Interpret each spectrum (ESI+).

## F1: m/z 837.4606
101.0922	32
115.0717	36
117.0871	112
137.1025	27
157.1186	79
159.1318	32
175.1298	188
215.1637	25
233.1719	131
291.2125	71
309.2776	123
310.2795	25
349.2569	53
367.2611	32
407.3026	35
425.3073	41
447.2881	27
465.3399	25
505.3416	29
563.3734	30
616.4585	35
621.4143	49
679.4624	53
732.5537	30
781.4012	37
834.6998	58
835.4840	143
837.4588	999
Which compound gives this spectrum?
Mass differences fit C4H8 to 781.4012. No confident formula. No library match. Retention 608 s.

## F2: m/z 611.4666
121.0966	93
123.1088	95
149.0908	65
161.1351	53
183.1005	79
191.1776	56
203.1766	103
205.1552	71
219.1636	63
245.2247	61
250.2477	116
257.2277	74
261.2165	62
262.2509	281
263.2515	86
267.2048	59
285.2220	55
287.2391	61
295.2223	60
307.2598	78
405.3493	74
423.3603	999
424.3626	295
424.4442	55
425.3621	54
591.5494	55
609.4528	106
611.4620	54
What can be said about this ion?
The ion is C39H63O5+. A better scan would help confirm this. (p = 0.93). Retention 615 s.
Peak assignments: 183.1005: C10H15O3+; 245.2247: C18H29+; 405.3493: C30H45+; 423.3603: C30H47O+ (C9H16O4 lost); 611.4620: C39H63O5+ precursor

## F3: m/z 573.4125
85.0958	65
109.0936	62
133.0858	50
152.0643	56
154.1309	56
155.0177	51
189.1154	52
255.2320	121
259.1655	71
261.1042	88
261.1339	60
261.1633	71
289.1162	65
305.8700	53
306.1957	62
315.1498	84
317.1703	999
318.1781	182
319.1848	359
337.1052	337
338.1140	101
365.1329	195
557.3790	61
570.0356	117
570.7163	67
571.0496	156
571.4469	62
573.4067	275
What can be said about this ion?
Tentative composition C33H58NaO6+. A better scan would help confirm this. (p = 0.79). Retention 615 s.
Peak assignments: 255.2320: C16H31O2+; 259.1655: C15H24NaO2+; 261.1339: C12H21O6+; 261.1633: C20H21+; 317.1703: C17H26NaO4+; 318.1781: C17H27NaO4+•; 557.3790: C32H54NaO6+ (CH4 lost); 573.4067: C33H58NaO6+ precursor

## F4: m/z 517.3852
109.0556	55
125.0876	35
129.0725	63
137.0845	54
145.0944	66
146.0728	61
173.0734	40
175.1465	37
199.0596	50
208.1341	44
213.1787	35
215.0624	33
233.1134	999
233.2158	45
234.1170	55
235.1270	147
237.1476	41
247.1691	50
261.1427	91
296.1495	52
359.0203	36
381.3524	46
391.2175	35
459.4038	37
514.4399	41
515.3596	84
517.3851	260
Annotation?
Tentative composition C30H54NaO5+. Another ion of the same compound would help confirm this. (p = 0.71). Retention 617 s.
Peak assignments: 199.0596: C9H11O5+; 233.1134: C12H18NaO3+; 237.1476: C14H21O3+; 247.1691: C16H23O2+; 381.3524: C28H45+ (C2H9NaO5 lost); 517.3851: C30H54NaO5+ precursor

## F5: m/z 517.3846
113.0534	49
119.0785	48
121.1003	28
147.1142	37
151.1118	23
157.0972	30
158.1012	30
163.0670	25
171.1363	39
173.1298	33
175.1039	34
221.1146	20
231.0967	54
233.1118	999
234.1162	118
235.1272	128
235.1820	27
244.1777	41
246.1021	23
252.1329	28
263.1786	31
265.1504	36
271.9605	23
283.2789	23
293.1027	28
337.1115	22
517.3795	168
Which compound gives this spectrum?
Tentative composition C30H54NaO5+. Another ion of the same compound would help confirm this. Some main peaks are unassigned, so the spectrum may be mixed. Retention 617 s.

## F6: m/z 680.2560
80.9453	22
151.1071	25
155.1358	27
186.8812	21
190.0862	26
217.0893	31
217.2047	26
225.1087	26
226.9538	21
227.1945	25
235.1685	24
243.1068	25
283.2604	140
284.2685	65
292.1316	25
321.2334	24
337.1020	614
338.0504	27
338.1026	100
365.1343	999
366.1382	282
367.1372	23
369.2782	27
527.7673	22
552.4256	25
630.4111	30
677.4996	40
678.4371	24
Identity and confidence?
Formula candidates: C36H39N3NaO9+ (score 0.08, explains 79%). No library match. Retention 618 s.

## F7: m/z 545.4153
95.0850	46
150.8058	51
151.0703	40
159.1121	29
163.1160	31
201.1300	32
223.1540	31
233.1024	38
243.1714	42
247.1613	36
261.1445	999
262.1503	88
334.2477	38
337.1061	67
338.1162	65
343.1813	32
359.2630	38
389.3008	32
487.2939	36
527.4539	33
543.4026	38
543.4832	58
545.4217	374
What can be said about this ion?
C32H58NaO5+; most likely C32H58O5 as [M+Na]+. No structure assigned. (p = 0.84). Retention 626 s.
Structure candidates for C32H58O5 [M+Na]+, most likely first: CCCCCCCCCCCCCCCCCC(=O)OC1CCC(C)C23OC(C)C(CC(O)C12C)C3O (in silico), p=4%; CCCCCCCCCCCCCCCCCC(=O)OC1CCC(O)C2CC(=O)OC(C)CCCCC12 (in silico), p=3%; CCCCCCCCCCCCCCCCCOC1OC2OC3(C)CCC4C(C)CCC(C1C)C24OO3 (in silico), p=3%; none of these, p=90%
Peak assignments: 95.0850: C7H11+; 243.1714: C15H24NaO+; 261.1445: C14H22NaO3+; 545.4217: C32H58NaO5+ precursor

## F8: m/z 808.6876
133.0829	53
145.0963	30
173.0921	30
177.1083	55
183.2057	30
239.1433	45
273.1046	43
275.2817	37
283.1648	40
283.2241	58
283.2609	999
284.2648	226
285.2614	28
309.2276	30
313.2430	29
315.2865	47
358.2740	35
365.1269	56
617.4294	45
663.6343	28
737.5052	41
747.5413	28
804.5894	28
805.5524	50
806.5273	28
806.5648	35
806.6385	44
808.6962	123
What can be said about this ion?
[M+NH4]+ of C45H90O10; a weak lead is CCCCCCCCCCCCCCCC(=O)OCCOCCOCCOCCOCCOCCOCCOCCOCCCCCCCCCCCCC or something close to it. A better scan would help confirm this. (p = 0.70). Retention 627 s.
Structure candidates for C45H90O10 [M+NH4]+, most likely first: CCCCCCCCCCCCCCCC(=O)OCCOCCOCCOCCOCCOCCOCCOCCOCCCCCCCCCCCCC, p=70%; none of these, p=30%
Peak assignments: 239.1433: C17H19O+; 283.2609: C18H35O2+

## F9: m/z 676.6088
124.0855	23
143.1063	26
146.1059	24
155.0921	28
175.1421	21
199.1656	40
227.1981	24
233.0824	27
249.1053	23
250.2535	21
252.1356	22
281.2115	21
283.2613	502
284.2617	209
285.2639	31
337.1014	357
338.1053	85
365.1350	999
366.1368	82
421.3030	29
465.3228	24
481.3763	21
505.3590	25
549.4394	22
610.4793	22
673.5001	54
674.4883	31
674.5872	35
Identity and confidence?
Tentative composition C39H82NO7+. Retention 632 s.

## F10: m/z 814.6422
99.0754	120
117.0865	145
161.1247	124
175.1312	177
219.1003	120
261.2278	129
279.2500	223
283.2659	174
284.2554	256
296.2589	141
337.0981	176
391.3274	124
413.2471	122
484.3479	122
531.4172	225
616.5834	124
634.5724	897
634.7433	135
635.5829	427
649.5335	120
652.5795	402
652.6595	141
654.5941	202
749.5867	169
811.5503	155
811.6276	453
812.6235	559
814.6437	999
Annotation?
Tentative composition C46H88NO10+. A better scan would help confirm this. Retention 635 s.

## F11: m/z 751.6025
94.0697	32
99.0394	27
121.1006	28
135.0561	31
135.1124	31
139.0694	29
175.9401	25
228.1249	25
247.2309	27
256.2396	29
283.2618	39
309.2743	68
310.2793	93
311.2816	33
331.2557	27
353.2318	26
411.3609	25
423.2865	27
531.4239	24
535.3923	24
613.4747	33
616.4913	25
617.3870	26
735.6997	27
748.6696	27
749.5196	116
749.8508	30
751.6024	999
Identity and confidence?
Low-mass fragments fit 135.1124 C5H15N2O2+, 121.1006 C9H13+. No confident formula. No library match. Retention 636 s.

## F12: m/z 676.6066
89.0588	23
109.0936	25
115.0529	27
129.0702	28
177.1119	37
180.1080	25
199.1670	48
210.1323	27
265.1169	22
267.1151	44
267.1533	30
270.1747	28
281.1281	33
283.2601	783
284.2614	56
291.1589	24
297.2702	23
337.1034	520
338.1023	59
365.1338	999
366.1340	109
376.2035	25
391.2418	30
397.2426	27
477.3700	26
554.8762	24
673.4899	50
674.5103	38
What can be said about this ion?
Tentative composition C39H82NO7+. Retention 636 s.

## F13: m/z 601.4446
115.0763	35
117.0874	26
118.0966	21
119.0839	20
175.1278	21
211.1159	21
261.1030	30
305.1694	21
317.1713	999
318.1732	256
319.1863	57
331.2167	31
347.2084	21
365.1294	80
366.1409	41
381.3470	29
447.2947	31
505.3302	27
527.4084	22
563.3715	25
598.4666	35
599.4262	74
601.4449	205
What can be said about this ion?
Tentative composition C37H61O6+. A better scan would help confirm this. Some main peaks are unassigned, so the spectrum may be mixed. Retention 646 s.

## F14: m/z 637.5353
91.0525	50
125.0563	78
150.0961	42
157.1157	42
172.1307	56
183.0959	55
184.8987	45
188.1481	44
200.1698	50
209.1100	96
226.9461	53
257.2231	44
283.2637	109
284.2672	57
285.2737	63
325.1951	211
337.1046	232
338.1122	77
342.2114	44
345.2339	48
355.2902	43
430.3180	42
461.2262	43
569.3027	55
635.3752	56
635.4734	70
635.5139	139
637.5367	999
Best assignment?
Tentative composition C37H74NaO6+. Another ion of the same compound would help confirm this. Retention 653 s.

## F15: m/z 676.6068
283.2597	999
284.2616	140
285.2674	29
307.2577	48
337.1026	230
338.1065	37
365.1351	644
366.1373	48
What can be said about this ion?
Tentative composition C39H82NO7+. Some main peaks are unassigned, so the spectrum may be mixed. Retention 654 s.

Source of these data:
Organism or sample type: Homo sapiens
MS platform: maXis
Study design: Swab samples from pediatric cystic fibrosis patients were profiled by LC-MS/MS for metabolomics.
This injection: clinical group: pediatric cystic fibrosis; method: maXis LC-MS/MS
Study: Pediatric CF samples
Keywords: Cystic fibrosis, pediatric
